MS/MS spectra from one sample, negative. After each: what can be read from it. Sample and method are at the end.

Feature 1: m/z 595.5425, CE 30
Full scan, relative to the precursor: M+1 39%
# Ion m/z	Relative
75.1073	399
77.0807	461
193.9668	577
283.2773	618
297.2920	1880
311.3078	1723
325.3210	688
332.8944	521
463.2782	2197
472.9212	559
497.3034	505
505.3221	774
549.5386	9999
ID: Ion formula C36H71N2O4-; adduct and structure open. Eluted at 363 s.

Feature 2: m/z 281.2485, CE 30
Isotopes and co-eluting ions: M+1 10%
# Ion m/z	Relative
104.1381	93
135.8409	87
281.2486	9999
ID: Ion formula C18H33O2-; adduct and structure open. May be an in-source fragment. Eluted at 363 s.

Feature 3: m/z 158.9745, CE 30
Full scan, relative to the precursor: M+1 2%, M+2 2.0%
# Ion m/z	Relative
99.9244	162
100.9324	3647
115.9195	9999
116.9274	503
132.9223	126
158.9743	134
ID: Likely inorganic or metal-containing ion. Confidence 0.80. Eluted at 365 s.

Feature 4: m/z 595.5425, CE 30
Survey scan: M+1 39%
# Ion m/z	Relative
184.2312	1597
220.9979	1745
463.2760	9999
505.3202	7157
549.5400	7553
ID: Ion formula C36H71N2O4-; adduct and structure open. A better scan would help confirm this. Much of the strong signal is not assigned to this ion. Eluted at 366 s.

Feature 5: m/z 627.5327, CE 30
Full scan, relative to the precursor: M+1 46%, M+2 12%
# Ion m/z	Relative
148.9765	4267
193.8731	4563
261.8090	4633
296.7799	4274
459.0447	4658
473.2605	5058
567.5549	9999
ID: Likely inorganic or metal-containing ion. Confidence 0.65. Eluted at 367 s.

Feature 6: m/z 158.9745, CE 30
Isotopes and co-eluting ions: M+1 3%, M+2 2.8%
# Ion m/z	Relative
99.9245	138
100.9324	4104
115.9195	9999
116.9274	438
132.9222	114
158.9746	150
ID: Likely inorganic or metal-containing ion. Confidence 0.80. Eluted at 367 s.

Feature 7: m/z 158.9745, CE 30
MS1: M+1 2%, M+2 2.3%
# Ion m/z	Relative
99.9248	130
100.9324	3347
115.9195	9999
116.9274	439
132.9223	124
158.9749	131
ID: Likely inorganic or metal-containing ion. Confidence 0.80. Eluted at 370 s.

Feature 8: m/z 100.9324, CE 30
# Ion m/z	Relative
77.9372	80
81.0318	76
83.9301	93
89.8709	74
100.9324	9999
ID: Likely inorganic or metal-containing ion. Confidence 0.65. Eluted at 370 s.

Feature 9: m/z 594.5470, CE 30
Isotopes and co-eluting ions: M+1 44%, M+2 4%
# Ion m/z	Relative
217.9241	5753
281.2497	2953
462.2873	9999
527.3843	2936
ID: Tentative composition C37H72NO4-. A better scan would help confirm this. Much of the strong signal is not assigned to this ion. Eluted at 371 s.

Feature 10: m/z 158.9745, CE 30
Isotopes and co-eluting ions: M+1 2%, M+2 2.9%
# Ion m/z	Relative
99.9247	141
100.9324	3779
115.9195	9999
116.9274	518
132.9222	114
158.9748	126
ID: Likely inorganic or metal-containing ion. Confidence 0.80. Eluted at 372 s.

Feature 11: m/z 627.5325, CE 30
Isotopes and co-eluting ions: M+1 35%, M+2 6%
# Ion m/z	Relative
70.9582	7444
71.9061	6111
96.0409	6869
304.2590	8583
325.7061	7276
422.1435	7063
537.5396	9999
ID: Likely inorganic or metal-containing ion. A better scan would help confirm this. Confidence 0.78. Eluted at 372 s.

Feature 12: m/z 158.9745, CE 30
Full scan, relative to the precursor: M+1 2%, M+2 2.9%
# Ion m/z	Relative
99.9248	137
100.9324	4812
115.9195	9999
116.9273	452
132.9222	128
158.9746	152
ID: Likely inorganic or metal-containing ion. Confidence 0.80. Eluted at 377 s.

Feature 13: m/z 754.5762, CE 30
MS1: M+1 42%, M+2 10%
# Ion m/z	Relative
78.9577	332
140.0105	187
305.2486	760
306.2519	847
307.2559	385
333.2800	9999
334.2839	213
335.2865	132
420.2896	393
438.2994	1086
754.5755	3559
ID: Tentatively the lipid PE O-38:3 (C43H82NO7P, [M-H]-). Confidence 0.56. Eluted at 377 s.
Peak assignments: 754.5755: precursor; 438.2994: C21H45NO6P-; 333.2800: C22H37O2-; 305.2486: C20H33O2-

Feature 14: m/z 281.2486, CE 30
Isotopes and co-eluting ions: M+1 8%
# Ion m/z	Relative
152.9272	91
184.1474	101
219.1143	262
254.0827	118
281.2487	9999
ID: Tentative composition C18H33O2-. May be an in-source fragment. Eluted at 378 s.

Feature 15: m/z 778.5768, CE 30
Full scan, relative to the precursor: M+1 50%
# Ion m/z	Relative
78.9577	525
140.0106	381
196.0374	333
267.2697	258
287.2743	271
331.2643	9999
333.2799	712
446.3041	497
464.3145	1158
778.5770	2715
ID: Tentatively the lipid PE O-40:5 (C45H82NO7P, [M-H]-). Confidence 0.52. Eluted at 378 s.
Peak assignments: 778.5770: precursor; 464.3145: C23H47NO6P-; 446.3041: C23H45NO5P-; 333.2799: C22H37O2-; 331.2643: C22H35O2-

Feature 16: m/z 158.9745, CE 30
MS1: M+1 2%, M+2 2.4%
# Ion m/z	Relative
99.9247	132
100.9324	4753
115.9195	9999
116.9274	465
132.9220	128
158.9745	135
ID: Likely inorganic or metal-containing ion. Confidence 0.80. Eluted at 379 s.

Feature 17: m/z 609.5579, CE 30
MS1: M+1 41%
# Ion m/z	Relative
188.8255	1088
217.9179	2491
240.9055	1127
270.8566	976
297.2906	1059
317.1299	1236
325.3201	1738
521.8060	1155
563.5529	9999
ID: Tentative composition C37H73N2O4-. A better scan would help confirm this. Confidence 0.83. Eluted at 379 s.
Peak assignments: 563.5529: C36H71N2O2- loss of CH2O2; 297.2906: C18H37N2O-

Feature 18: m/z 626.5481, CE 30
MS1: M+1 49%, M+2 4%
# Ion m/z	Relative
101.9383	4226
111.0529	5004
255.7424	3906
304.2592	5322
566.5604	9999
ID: Likely inorganic or metal-containing ion. Confidence 0.65. Eluted at 380 s.

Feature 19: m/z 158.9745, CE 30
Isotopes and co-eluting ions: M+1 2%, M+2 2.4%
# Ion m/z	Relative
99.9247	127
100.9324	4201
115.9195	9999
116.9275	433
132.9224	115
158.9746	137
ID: Likely inorganic or metal-containing ion. Confidence 0.80. Eluted at 381 s.

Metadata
Organism or sample type: Homo sapiens
Acquired on: Thermo Q Exactive HF hybrid Orbitrap
Study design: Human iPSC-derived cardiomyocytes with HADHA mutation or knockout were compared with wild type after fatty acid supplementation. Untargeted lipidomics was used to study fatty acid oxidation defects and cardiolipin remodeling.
This injection: genotype: HADHA mutant; time: 6 days; material: iPSC-derived cardiomyocytes; mass range: lowmz; method: reversed phase C18, negative mode; treatment: fatty acid supplementation
Dataset: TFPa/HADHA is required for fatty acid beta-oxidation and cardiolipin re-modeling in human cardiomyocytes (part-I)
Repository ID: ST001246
